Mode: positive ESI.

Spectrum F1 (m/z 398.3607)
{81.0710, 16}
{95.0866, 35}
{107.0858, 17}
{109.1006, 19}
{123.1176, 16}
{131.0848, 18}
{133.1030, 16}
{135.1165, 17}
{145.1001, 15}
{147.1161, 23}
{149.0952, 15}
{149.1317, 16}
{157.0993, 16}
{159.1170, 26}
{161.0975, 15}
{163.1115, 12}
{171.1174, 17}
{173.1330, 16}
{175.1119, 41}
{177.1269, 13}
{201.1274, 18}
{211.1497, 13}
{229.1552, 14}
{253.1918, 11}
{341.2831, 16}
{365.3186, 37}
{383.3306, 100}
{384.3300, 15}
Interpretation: Low-mass fragments fit 173.1330 C13H17+, 171.1174 C13H15+, 159.1170 C12H15+, 135.1165 C10H15+, 123.1176 C9H15+, 107.0858 C8H11+, 95.0866 C7H11+, 81.0710 C6H9+. Observed at 565 s.

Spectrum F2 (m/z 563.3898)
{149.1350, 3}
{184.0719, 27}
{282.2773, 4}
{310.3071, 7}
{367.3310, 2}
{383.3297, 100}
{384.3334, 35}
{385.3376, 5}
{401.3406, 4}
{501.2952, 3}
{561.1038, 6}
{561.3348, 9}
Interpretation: Ion C33H55O7+, likely [M+H]+ of C33H54O7; structure open. Observed at 479 s.
Peaks: 383.3297 = C27H43O+

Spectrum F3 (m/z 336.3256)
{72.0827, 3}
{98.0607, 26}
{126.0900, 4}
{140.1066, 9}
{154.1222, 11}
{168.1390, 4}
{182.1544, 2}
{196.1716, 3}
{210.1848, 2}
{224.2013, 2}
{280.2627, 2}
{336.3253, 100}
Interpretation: Tentatively the lipid FA 18:1 amide of pyrrolidine (C22H41NO, [M+H]+). Observed at 570 s.
Peaks: 336.3253 = precursor | 280.2627 = C18H34NO+ | 224.2013 = C14H26NO+ | 210.1848 = C13H24NO+ | 182.1544 = C11H20NO+ | 168.1390 = C10H18NO+ | 154.1222 = C9H16NO+ | 140.1066 = C8H14NO+ | 98.0607 = C5H8NO+

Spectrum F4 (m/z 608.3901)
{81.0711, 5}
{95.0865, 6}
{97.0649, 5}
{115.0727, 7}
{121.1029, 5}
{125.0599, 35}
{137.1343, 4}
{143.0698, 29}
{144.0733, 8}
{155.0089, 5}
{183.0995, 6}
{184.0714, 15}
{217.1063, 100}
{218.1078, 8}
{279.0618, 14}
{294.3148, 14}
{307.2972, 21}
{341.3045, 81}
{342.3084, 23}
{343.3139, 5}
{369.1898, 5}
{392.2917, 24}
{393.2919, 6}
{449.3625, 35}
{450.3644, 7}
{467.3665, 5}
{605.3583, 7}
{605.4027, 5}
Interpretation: Best ion formula, uncertain: C30H59NO9P+. Observed at 485 s.
Peaks: 467.3665 = C28H52O3P+ | 449.3625 = C28H49O4+ | 392.2917 = C20H43NO4P+ | 341.3045 = C21H41O3+ | 307.2972 = C21H39O+ | 294.3148 = C20H40N+ | 279.0618 = C10H16O7P+ | 217.1063 = C10H17O5+ | 143.0698 = C7H11O3+ | 125.0599 = C7H9O2+ | 97.0649 = C6H9O+ | 95.0865 = C7H11+ | 81.0711 = C6H9+

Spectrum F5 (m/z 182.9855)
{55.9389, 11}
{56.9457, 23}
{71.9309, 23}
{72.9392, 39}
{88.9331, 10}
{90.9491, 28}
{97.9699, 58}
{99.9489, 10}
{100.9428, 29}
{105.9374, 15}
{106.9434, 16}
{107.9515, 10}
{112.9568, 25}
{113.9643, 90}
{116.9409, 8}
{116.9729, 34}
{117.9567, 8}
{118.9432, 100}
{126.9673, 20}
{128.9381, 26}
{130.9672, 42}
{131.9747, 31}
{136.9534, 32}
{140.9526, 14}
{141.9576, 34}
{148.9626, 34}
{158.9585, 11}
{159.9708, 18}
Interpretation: Reads as inorganic or metal-containing ion. Observed at 800 s.

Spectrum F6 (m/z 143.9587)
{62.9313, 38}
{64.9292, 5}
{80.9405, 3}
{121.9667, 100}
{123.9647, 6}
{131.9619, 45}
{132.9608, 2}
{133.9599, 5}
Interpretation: Reads as inorganic or metal-containing ion. Observed at 658 s.

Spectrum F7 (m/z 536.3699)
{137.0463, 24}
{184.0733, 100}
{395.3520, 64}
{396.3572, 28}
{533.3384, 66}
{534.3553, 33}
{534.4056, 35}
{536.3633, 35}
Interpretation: Best ion formula, uncertain: C27H55NO7P+. Observed at 500 s.
Peaks: 395.3520 = C25H47O3+ | 137.0463 = C7H7NO2+•

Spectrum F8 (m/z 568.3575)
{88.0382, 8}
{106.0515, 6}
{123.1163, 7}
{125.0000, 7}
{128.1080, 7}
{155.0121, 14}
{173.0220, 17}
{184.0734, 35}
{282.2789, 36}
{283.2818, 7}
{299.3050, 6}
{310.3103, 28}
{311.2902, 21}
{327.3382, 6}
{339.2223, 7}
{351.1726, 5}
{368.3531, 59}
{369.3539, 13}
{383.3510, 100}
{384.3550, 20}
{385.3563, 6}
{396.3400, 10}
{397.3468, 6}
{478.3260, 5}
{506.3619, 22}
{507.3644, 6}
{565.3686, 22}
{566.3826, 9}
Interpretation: Tentatively the lipid LPS 21:0 (C27H54NO9P, [M+H]+). Observed at 510 s.
Peaks: 506.3619 = C26H53NO6P+ | 478.3260 = C24H49NO6P+ | 383.3510 = C24H47O3+ | 368.3531 = C23H46NO2+ | 310.3103 = C20H40NO+ | 282.2789 = C18H36NO+ | 128.1080 = C7H14NO+ | 125.0000 = C2H6O4P+ | 123.1163 = C9H15+ | 88.0382 = C3H6NO2+

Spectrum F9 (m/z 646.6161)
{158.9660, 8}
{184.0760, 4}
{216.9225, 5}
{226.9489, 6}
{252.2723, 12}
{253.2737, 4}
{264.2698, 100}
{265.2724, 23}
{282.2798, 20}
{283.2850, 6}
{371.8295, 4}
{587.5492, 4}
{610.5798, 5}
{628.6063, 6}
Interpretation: Probably Cer 42:3;O2, C42H79NO3, as [M+H]+. This scan alone may not settle the call. Observed at 787 s.
Peaks: 628.6063 = C42H78NO2+ | 282.2798 = C18H36NO+ | 264.2698 = C18H34N+

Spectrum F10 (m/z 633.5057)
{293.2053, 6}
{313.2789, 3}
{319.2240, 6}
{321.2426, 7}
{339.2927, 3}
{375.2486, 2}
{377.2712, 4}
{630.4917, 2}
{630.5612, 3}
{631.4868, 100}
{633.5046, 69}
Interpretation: Best ion formula, uncertain: C37H70NaO6+. Observed at 662 s.

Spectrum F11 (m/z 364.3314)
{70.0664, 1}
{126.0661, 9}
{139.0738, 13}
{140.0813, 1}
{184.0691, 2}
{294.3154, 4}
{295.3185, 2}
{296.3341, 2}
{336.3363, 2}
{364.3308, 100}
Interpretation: Ranked ion formulas (unconfirmed): C22H42N3O+, score 0.65. The first would be C22H41N3O as [M+H]+. Under C22H42N3O+: assigned ions: 336.3363 C21H42N3+, 294.3154 C20H40N+, 140.0813 C6H10N3O+, 126.0661 C5H8N3O+, 70.0664 C4H8N+. Precursor loses CO to 336.3363. Observed at 504 s.

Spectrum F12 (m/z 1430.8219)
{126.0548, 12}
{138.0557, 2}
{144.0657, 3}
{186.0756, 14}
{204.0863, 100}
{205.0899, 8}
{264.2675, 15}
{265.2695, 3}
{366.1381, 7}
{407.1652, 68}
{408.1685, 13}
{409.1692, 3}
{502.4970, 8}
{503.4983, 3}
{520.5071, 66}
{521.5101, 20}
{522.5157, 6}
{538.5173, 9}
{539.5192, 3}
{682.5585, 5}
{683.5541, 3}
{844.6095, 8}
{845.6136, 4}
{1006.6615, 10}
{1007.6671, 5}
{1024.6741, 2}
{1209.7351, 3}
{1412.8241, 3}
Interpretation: Tentatively i-Forssman d18:1/16:0, CCCCCCCCCCCCCC=CC(O)C(COC1OC(CO)C(OC2OC(CO)C(O)C(OC3OC(CO)C(O)C(OC4OC(CO)C(O)C(OC5OC(CO)C(O)C(O)C5NC(C)=O)C4NC(C)=O)C3O)C2O)C(O)C1O)NC(=O)CCCCCCCCCCCCCCC or a related isomer (C68H123N3O28, [M+H]+). Observed at 558 s.
Peaks: 264.2675 = C18H34N+ | 204.0863 = C8H14NO5+ | 186.0756 = C8H12NO4+ | 126.0548 = C6H8NO2+
Ranked candidates for C68H123N3O28 [M+H]+: Forssman d18:1/16:0, CCCCCCCCCCCCCC=CC(O)C(COC1OC(CO)C(OC2OC(CO)C(OC3OC(CO)C(O)C(OC4OC(CO)C(O)C(OC5OC(CO)C(O)C(O)C5NC(C)=O)C4NC(C)=O)C3O)C(O)C2O)C(O)C1O)NC(=O)CCCCCCCCCCCCCCC 0.19 | i-Forssman d18:1/16:0, CCCCCCCCCCCCCC=CC(O)C(COC1OC(CO)C(OC2OC(CO)C(O)C(OC3OC(CO)C(O)C(OC4OC(CO)C(O)C(OC5OC(CO)C(O)C(O)C5NC(C)=O)C4NC(C)=O)C3O)C2O)C(O)C1O)NC(=O)CCCCCCCCCCCCCCC 0.17 | CCCCCCCCCCCCCC=CC(O)C(COC1OC(CO)C(OC2OC(CO)C(OC3OC(CO)C(O)C(OC4OC(COC5OC(CO)C(O)C(O)C5NC(C)=O)C(O)C(O)C4NC(C)=O)C3O)C(O)C2O)C(O)C1O)NC(=O)CCCCCCCCCCCCCCC 0.04 | other 0.60

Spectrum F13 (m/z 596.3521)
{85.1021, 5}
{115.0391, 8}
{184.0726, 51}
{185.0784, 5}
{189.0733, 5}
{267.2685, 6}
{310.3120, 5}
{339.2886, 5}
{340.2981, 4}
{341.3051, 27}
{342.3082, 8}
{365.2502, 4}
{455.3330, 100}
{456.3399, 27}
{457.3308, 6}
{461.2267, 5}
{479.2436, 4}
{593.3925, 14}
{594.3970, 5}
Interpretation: Ion formula C28H55NO10P+; adduct and structure open. Observed at 466 s.

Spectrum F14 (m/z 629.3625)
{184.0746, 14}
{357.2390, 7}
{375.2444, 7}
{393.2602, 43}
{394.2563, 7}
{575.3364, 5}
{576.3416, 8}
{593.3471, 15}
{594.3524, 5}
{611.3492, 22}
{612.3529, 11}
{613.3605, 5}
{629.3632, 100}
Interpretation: Ranked ion formulas (unconfirmed): C31H53N2O11+, score 0.63. The first would be C31H52N2O11 as [M+H]+. Under C31H53N2O11+: assigned ions: 611.3492 C31H51N2O10+, 593.3471 C31H49N2O9+, 575.3364 C31H47N2O8+, 393.2602 C18H37N2O7+, 357.2390 C18H33N2O5+. Precursor loses 2 H2O to 593.3471, 3 H2O to 575.3364. Observed at 472 s.

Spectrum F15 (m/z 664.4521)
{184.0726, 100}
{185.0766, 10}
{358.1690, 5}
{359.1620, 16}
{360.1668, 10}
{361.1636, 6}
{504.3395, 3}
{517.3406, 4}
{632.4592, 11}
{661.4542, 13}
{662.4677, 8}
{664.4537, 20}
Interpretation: Best ion formula, uncertain: C34H67NO9P+. Observed at 510 s.

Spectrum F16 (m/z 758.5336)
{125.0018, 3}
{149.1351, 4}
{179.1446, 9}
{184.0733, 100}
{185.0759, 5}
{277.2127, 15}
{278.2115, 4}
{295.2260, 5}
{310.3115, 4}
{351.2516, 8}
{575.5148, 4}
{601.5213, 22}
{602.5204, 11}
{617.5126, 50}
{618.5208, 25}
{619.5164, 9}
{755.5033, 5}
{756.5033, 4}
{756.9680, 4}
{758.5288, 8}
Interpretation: Best ion formula, uncertain: C41H77NO9P+. Likely class: Glycerophospholipids. Observed at 620 s.
Peaks: 758.5288 = precursor | 618.5208 = C35H73NO5P+ | 617.5126 = C39H69O5+ | 601.5213 = C39H69O4+ | 351.2516 = C21H35O4+ | 295.2260 = C18H31O3+

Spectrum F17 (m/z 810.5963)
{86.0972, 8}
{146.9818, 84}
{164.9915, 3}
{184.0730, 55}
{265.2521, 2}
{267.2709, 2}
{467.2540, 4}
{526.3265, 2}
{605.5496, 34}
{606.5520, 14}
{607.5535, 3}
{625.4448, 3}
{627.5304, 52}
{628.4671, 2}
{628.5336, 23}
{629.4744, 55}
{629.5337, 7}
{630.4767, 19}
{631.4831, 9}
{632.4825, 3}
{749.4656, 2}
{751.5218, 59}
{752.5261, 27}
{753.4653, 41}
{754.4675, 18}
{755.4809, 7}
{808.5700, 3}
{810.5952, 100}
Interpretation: Ion formula C44H86NNaO8P+; adduct and structure open. This scan alone may not settle the call. Observed at 541 s.
Peaks: 810.5952 = precursor | 751.5218 = C41H77NaO8P+ | 467.2540 = C23H41NaO6P+ | 146.9818 = C2H5NaO4P+ | 86.0972 = C5H12N+

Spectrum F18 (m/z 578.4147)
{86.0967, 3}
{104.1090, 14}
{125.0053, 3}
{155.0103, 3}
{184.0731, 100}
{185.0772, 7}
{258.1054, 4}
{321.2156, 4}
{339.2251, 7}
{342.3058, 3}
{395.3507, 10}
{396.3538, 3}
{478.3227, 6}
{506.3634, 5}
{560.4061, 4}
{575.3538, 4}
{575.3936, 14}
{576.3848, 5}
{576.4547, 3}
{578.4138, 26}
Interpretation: Probably PC O-22:1, C30H60NO7P, as [M+H]+. This scan alone may not settle the call. Observed at 506 s.
Peaks: 578.4138 = precursor | 560.4061 = C30H59NO6P+ | 506.3634 = C26H53NO6P+ | 395.3507 = C25H47O3+

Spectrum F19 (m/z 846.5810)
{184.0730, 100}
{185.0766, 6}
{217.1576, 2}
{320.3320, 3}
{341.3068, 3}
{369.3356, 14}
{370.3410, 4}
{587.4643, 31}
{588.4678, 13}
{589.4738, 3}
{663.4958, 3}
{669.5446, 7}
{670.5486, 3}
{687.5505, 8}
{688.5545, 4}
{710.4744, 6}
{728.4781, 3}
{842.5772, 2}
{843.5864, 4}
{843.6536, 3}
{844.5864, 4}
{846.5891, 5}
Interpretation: Best ion formula, uncertain: C45H85NO11P+. Observed at 589 s.
Peaks: 688.5545 = C42H74NO6+ | 587.4643 = C37H63O5+ | 369.3356 = C23H45O3+

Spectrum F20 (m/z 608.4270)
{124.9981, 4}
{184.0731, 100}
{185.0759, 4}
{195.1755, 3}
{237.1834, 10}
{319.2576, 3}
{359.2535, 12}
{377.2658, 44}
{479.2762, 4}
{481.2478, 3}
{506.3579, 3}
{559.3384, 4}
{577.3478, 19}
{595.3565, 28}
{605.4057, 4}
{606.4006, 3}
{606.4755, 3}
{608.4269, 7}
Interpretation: [M+H]+ of PC 23:0, C31H62NO8P. Observed at 520 s.

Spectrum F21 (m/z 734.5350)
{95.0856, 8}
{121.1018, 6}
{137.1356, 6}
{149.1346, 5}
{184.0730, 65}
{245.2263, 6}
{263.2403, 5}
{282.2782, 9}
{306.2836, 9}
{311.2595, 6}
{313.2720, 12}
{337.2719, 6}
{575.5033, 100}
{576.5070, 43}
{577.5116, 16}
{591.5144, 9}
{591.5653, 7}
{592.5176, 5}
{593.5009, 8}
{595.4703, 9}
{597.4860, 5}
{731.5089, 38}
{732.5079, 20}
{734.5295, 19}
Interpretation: Tentatively the lipid PS O-33:1 (C39H76NO9P, [M+H]+). Observed at 594 s.
Peaks: 734.5295 = precursor | 597.4860 = C32H70O7P+ | 595.4703 = C32H68O7P+ | 575.5033 = C37H67O4+ | 337.2719 = C21H37O3+ | 313.2720 = C19H37O3+ | 311.2595 = C19H35O3+ | 282.2782 = C18H36NO+ | 245.2263 = C18H29+ | 121.1018 = C9H13+ | 95.0856 = C7H11+

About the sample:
Source given for the study: food metagenome
MS platform: maXis
Setting: food
Method: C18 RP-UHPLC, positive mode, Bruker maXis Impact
Food type: Chicken_NS_as_to_part_roasted_broiled_or_baked_NS_as_to_skin_eaten
Material: broiler chicken
Extract: ethanol
Study: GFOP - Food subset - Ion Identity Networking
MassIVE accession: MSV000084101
